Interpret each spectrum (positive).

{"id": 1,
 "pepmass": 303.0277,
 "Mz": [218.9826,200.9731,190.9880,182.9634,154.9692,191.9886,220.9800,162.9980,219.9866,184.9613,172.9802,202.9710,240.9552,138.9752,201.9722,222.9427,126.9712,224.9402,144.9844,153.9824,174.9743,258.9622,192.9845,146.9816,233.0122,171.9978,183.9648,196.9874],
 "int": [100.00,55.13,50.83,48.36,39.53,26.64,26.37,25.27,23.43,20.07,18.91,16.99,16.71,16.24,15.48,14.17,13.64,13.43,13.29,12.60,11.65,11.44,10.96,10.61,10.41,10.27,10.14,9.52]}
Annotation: Reads as inorganic or metal-containing ion. Observed at 0.2 min.

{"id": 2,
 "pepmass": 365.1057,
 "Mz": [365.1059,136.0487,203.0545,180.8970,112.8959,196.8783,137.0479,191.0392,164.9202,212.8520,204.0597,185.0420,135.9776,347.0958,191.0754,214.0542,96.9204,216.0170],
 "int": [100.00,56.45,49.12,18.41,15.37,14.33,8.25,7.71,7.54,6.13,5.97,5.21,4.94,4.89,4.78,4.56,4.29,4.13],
 "annotation": ["precursor","","C8H11O6+ (C4H11NaO5 lost)","","","","","","","","","C6H10NaO5+ (C6H12O6 lost)","","C12H20NaO10+ (H2O lost)","","","",""]}
Annotation: Ion C12H22NaO11+, likely [M+Na]+ of C12H22O11; structure open. Observed at 0.2 min.

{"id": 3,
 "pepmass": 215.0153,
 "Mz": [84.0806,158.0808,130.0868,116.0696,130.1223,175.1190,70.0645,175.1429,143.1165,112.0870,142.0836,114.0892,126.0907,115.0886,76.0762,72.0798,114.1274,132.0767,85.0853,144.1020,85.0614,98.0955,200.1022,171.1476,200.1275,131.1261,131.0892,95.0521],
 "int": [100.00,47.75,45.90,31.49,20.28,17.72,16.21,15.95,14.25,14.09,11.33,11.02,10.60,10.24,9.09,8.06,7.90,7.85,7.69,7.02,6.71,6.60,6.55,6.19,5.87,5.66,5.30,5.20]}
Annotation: No formula scored well. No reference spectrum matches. Observed at 0.3 min.

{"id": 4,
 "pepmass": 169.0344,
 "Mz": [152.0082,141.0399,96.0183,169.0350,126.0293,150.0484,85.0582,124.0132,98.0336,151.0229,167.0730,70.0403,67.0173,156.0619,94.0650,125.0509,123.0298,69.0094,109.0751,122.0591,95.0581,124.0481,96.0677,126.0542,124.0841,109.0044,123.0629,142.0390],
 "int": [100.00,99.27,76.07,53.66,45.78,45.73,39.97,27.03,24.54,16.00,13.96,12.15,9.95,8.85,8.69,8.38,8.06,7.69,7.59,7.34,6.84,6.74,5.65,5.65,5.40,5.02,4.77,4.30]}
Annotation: Neutral losses: NH3 to 152.0082, CO to 141.0399, HNCO to 126.0293, CH3NO to 124.0132. Small ions: 70.0403 C2H4N3+. No formula scored well. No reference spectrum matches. Observed at 0.3 min.

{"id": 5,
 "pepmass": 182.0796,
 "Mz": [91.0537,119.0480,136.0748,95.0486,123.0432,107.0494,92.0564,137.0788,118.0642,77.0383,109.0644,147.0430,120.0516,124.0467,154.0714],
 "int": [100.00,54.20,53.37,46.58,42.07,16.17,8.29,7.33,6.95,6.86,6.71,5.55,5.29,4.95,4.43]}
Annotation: Neutral losses: CH2O2 to 136.0748. Small ions: 107.0494 C7H7O+, 77.0383 C6H5+. No formula scored well. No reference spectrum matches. Observed at 0.3 min.

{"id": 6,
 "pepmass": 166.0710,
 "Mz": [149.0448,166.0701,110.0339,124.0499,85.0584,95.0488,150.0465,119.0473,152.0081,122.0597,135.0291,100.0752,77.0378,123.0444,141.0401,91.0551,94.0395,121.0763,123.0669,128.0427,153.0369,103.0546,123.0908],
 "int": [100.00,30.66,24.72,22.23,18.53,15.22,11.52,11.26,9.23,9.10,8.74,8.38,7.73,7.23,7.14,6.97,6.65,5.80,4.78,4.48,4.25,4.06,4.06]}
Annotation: Ion C6H8N5O+, likely [M+H]+ of C6H7N5O; structure open. Observed at 0.4 min.

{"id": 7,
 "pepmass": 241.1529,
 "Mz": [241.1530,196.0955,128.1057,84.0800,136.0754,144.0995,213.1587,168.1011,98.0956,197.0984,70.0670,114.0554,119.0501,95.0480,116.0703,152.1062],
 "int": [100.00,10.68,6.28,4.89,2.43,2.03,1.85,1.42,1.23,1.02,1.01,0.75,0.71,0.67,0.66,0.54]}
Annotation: Neutral losses: CO to 213.1587, C2H7N to 196.0955. Small ions: 116.0703 C5H10NO2+. No formula scored well. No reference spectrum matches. Observed at 0.4 min.

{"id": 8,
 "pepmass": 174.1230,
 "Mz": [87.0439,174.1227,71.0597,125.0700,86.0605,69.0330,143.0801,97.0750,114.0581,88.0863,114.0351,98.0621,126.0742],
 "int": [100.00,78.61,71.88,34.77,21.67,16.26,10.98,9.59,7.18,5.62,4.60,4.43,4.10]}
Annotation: Neutral losses: CH5N to 143.0801. Small ions: 87.0439 C4H7O2+, 86.0605 C4H8NO+. No formula scored well. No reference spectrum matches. Observed at 0.4 min.

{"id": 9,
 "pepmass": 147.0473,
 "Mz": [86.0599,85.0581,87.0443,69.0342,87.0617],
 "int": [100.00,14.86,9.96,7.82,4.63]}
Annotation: Small ions: 87.0443 C4H7O2+, 86.0599 C4H8NO+, 69.0342 C4H5O+. No formula scored well. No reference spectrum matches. Observed at 0.4 min.

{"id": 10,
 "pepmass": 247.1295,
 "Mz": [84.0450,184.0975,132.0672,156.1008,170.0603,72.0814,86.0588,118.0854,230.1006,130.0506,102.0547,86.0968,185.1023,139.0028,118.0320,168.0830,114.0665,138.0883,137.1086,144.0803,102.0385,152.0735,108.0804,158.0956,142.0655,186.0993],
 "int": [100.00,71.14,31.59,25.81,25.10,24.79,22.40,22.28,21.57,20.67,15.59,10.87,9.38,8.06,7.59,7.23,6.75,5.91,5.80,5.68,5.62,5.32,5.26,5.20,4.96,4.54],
 "annotation": ["C4H6NO+ (C6H13NO4 lost)","C9H14NO3+ (CH5NO2 lost)","","","","C4H10N+ (C6H9NO5 lost)","","","","C5H8NO3+ (C5H11NO2 lost)","C4H8NO2+ (C6H11NO3 lost)","C5H12N+ (C5H7NO5 lost)","","","","","","","","","","","C7H10N+ (C3H9NO5 lost)","","",""]}
Annotation: Ion C10H19N2O5+, likely [M+H]+ of C10H18N2O5; structure open. This scan alone may not settle the call. Observed at 0.5 min.

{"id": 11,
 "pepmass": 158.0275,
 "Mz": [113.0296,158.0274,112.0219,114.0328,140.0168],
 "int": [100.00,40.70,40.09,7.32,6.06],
 "annotation": ["","precursor","C5H6NS+ (CH2O2 lost)","","C6H6NOS+ (H2O lost)"]}
Annotation: [M+H]+ of C6H7NO2S, probably Cc1ncsc1CC(=O)O. Observed at 0.6 min.
Candidates for C6H7NO2S [M+H]+, with the chance of each: Cc1ncsc1CC(=O)O, p=0.74; none of these, p=0.26

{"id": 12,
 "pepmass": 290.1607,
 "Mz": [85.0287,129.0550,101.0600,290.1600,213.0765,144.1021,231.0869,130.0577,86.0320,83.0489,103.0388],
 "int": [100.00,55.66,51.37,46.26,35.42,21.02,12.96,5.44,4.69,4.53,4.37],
 "annotation": ["C4H5O2+","C6H9O3+ (C7H15NO3 lost)","C5H9O2+ (C8H15NO4 lost)","precursor","C10H13O5+ (C3H11NO lost)","C7H14NO2+ (C6H10O4 lost)","C10H15O6+ (C3H9N lost)","","","C5H7O+","C4H7O3+ (C9H17NO3 lost)"]}
Annotation: Tentatively the lipid CAR 6:1;O2 (C13H23NO6, [M+H]+). Observed at 0.7 min.

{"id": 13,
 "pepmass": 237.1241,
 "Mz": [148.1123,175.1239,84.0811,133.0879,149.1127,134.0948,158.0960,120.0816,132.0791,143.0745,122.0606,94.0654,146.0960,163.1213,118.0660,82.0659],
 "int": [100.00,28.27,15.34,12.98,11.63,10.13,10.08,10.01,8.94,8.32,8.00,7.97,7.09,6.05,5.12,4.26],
 "annotation": ["C10H14N+ (C2H3NO3 lost)","C11H15N2+ (CH2O3 lost)","C5H10N+ (C7H7NO3 lost)","","","","C11H12N+ (CH5NO3 lost)","C8H10N+ (C4H7NO3 lost)","","","C7H8NO+ (C5H9NO2 lost)","C6H8N+ (C6H9NO3 lost)","C10H12N+ (C2H5NO3 lost)","","C8H8N+ (C4H9NO3 lost)","C5H8N+ (C7H9NO3 lost)"]}
Annotation: Ion C12H17N2O3+, likely [M+H]+ of C12H16N2O3; structure open. Observed at 0.8 min.

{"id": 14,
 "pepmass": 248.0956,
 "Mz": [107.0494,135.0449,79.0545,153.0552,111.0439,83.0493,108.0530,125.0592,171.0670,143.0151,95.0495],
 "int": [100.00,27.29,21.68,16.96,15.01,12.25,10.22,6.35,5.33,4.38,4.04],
 "annotation": ["C7H7O+ (C3H11NO3S lost)","C8H7O2+ (C2H11NO2S lost)","C6H7+ (C4H11NO4S lost)","C8H9O3+ (C2H9NOS lost)","C6H7O2+ (C4H11NO2S lost)","C5H7O+ (C5H11NO3S lost)","","C7H9O2+ (C3H9NO2S lost)","","","C6H7O+ (C4H11NO3S lost)"]}
Annotation: Ion formula probably C10H18NO4S+. Observed at 0.9 min.

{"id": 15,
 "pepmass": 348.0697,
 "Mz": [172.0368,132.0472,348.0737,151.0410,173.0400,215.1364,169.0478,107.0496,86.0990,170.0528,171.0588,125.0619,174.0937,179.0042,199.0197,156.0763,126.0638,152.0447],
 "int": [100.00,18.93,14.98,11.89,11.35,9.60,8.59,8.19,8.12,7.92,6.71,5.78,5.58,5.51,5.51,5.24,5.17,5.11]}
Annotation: Neutral losses: C6H8O6 to 172.0368. Small ions: 107.0496 C7H7O+. No formula scored well. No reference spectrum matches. Observed at 1.0 min.

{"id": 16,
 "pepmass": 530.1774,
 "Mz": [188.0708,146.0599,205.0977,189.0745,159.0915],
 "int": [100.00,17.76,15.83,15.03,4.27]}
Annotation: Formula candidates: C25H28N3O10+ (86% of fragment height). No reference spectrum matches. Observed at 1.0 min.

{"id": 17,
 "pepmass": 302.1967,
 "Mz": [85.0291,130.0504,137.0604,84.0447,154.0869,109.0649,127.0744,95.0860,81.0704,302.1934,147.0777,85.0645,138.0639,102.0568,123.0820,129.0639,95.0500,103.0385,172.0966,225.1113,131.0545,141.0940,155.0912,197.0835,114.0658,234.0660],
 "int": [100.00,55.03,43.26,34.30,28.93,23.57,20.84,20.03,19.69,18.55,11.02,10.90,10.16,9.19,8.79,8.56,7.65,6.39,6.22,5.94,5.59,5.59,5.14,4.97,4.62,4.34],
 "annotation": ["C4H5O2+","C5H8NO3+ (C10H20O2 lost)","C8H9O2+ (C7H19NO3 lost)","C4H6NO+","C8H12NO2+ (C7H16O3 lost)","C7H9O+ (C8H19NO4 lost)","","C7H11+","C6H9+","precursor","","C5H9O+","","","","","C6H7O+","C4H7O3+ (C11H21NO2 lost)","C8H14NO3+ (C7H14O2 lost)","","","","","","",""]}
Annotation: Ion C15H28NO5+, likely [M+H]+ of C15H27NO5; structure open. Class: Fatty Acyls. Observed at 1.2 min.

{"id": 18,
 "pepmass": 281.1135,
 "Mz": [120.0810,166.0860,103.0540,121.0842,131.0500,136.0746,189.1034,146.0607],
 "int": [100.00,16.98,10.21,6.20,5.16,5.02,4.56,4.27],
 "annotation": ["C8H10N+ (C5H7NO5 lost)","C9H12NO2+ (C4H5NO3 lost)","C8H7+ (C5H10N2O5 lost)","","C9H7O+ (C4H10N2O4 lost)","","C11H13N2O+ (C2H4O4 lost)","C9H8NO+ (C4H9NO4 lost)"]}
Annotation: [M+H]+ of C13H16N2O5; best candidate, uncertain: beta-aspartyl-phenylalanine, NC(CC(=O)NC(Cc1ccccc1)C(=O)O)C(=O)O. Observed at 1.2 min.
Candidates for C13H16N2O5 [M+H]+, with the chance of each: beta-aspartyl-phenylalanine, NC(CC(=O)NC(Cc1ccccc1)C(=O)O)C(=O)O, p=0.54; Asp-Phe, NC(CC(=O)O)C(=O)NC(Cc1ccccc1)C(=O)O, p=0.06; none of these, p=0.40

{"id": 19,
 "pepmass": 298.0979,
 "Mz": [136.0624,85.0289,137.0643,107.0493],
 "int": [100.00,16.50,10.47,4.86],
 "annotation": ["C5H6N5+ (C6H10O3S lost)","C4H5O2+","","C7H7O+ (C4H9N5O2S lost)"]}
Annotation: [M+H]+ of C11H15N5O3S; a weak lead is 5'-methylthioadenosine, CSCC1OC(n2cnc3c(N)ncnc32)C(O)C1O or something close to it. Observed at 1.3 min.
Candidates for C11H15N5O3S [M+H]+, with the chance of each: 5'-methylthioadenosine, CSCC1OC(n2cnc3c(N)ncnc32)C(O)C1O, p=0.23; CCSC1OC(n2cnc3c(N)ncnc32)C(O)C1O (in silico), p=0.03; none of these, p=0.74

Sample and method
Organism or sample type: Homo sapiens
Instrument: maXis
Study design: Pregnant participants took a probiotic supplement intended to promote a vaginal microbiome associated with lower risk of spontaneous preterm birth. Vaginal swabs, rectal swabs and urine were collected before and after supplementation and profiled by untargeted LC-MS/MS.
Sample: material: urine; treatment: after probiotic supplement; method: C18 RP-UHPLC, positive, Bruker maXis Impact; clinical group: pregnant
Project: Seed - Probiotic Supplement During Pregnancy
